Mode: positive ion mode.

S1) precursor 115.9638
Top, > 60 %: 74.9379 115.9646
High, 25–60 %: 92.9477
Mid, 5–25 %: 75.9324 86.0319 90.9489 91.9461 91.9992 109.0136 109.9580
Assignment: Likely inorganic or metal-containing ion. tR 617 s.

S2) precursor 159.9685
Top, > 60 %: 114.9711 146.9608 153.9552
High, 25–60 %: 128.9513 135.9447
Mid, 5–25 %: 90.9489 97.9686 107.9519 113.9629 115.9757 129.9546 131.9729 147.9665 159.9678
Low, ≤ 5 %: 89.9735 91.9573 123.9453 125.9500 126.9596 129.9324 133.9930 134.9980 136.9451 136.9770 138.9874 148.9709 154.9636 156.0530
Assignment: Likely inorganic or metal-containing ion. tR 620 s.

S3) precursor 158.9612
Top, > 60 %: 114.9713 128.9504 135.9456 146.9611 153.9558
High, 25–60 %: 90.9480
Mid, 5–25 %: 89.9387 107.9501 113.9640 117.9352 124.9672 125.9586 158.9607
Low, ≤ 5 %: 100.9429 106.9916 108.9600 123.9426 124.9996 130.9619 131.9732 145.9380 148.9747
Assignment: Likely inorganic or metal-containing ion. tR 623 s.

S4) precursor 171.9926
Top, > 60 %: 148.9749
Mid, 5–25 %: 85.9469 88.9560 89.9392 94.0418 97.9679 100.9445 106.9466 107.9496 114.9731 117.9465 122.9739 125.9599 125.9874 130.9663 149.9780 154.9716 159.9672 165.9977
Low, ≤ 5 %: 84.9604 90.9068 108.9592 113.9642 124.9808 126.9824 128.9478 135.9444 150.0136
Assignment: Likely inorganic or metal-containing ion. tR 628 s.

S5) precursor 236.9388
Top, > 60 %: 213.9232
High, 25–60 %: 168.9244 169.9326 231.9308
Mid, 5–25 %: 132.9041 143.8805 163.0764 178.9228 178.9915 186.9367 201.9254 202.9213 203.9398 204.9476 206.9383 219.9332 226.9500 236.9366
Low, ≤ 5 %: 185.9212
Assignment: Likely inorganic or metal-containing ion. tR 639 s.

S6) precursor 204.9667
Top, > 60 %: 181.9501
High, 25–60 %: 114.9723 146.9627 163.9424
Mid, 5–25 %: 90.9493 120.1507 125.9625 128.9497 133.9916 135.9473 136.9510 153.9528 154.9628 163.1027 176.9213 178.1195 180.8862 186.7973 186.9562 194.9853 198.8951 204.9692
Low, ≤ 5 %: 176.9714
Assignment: Likely inorganic or metal-containing ion. tR 623 s.

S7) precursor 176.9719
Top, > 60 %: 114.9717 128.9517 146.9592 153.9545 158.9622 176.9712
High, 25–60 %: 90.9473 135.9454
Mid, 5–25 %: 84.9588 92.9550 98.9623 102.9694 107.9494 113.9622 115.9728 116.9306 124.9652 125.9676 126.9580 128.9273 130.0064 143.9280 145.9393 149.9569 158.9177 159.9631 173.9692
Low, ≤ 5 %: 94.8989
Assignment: Likely inorganic or metal-containing ion. tR 622 s.

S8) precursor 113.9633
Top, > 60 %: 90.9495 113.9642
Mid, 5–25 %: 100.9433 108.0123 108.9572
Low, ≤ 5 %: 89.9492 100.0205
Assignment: Likely inorganic or metal-containing ion. tR 618 s.

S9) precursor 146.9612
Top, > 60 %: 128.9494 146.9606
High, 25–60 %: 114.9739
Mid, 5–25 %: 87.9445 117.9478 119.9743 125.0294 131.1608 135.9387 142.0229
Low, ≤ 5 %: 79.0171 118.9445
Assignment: Likely inorganic or metal-containing ion. tR 627 s.

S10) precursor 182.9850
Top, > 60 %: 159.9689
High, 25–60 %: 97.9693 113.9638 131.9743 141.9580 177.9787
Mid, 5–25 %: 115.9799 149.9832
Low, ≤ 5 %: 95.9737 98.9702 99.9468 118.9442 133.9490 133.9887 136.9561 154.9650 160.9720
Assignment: Likely inorganic or metal-containing ion. tR 638 s.

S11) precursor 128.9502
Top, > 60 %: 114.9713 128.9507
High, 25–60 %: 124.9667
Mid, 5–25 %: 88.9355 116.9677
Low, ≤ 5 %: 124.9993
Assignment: Composition C2H3Cl2O2+; not identified further. This scan alone may not settle the call. Much of the strong signal is not assigned to this ion. tR 626 s.

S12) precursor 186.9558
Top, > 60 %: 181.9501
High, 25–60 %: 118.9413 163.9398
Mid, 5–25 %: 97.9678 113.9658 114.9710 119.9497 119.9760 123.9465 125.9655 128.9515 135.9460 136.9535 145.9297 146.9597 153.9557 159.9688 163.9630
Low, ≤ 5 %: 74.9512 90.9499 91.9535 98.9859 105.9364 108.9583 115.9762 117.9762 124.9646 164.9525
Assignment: Likely inorganic or metal-containing ion. tR 621 s.

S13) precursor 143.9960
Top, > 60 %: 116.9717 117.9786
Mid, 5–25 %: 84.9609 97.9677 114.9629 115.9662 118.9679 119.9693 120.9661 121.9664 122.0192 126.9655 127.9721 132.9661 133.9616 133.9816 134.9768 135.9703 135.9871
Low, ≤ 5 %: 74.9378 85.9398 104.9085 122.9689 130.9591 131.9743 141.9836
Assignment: Likely inorganic or metal-containing ion. tR 616 s.

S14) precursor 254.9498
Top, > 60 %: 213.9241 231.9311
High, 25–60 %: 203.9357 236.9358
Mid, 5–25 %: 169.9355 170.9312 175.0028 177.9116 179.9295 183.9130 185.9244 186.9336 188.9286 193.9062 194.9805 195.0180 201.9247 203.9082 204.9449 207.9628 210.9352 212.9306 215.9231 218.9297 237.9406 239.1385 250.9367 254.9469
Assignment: Likely inorganic or metal-containing ion. tR 629 s.

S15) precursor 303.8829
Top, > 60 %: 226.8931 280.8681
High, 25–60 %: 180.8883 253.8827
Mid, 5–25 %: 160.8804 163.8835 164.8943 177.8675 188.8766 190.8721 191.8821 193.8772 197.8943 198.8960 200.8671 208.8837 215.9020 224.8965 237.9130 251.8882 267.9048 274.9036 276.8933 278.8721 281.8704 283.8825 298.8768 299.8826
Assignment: Likely inorganic or metal-containing ion. tR 638 s.

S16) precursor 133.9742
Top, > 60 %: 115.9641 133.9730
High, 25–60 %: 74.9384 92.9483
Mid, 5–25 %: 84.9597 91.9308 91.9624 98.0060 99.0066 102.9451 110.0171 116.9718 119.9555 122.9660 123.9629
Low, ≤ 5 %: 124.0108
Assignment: Likely inorganic or metal-containing ion. tR 615 s.

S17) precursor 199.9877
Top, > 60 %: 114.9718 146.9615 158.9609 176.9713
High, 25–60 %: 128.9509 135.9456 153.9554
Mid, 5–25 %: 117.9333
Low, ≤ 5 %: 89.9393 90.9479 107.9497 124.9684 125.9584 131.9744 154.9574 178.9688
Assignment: Likely inorganic or metal-containing ion. tR 623 s.

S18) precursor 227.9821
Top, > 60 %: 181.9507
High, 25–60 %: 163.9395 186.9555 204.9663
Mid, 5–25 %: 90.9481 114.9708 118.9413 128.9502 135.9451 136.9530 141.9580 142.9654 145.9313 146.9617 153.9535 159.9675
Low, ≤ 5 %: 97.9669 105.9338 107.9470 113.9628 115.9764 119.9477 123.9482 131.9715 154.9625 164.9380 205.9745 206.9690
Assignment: Likely inorganic or metal-containing ion. tR 626 s.

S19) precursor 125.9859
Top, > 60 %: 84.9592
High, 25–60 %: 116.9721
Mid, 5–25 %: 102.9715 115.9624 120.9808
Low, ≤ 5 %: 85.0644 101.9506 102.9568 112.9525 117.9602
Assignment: Likely inorganic or metal-containing ion. tR 616 s.

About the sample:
Species: Homo sapiens
Instrument: maXis
This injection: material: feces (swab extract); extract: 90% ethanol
Data set: AMG 500 09202016
Keywords: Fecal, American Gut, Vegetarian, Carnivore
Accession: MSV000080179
